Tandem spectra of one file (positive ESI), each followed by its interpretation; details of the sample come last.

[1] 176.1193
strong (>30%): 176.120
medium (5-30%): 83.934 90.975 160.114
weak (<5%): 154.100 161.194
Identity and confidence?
Ion formula probably C10H14N3+. This scan alone may not settle the call. tR 10.0 min.

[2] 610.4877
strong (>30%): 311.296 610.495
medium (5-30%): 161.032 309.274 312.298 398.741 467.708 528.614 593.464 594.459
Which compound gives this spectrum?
Ion formula probably C32H68NO9+. This ion alone may not settle the call. Confidence 0.89. tR 8.1 min.
Fragment ions: m/z 610.495 precursor; m/z 594.459 C31H64NO9+ (loss of CH4); m/z 593.464 C32H65O9+ (loss of NH3); m/z 311.296 C20H39O2+

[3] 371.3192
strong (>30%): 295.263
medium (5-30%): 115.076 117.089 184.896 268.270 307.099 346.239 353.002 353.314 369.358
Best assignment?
Formula candidates: C22H43O4+ (29% of fragment height). tR 7.8 min.

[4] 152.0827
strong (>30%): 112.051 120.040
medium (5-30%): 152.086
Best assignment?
Ion formula probably C7H10N3O+. This scan alone may not settle the call. tR 8.7 min.

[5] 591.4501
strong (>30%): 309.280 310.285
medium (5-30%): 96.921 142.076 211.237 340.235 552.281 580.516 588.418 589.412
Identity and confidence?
Likely formula C32H62O9 ([M+H]+, ion C32H63O9+). This scan alone may not settle the call. Confidence 0.76. tR 7.7 min.
Fragment ions: m/z 309.280 C20H37O2+
Chance of each structure for C32H62O9 [M+H]+: CCCCCCCCC=CCCCCCCCC(=O)OCCOCCOCCOCCOCCOCCOCCO (in silico), p=13%; not listed, p=87%

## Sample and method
Sample origin: Homo sapiens
Mass spectrometer: maXis
Extract: ethanol-water 1:1
Clinical group: healthy
Method: C18 reverse phase, ESI positive, maXis
Material: facial skin swab
Dataset: Shiseido skin samples
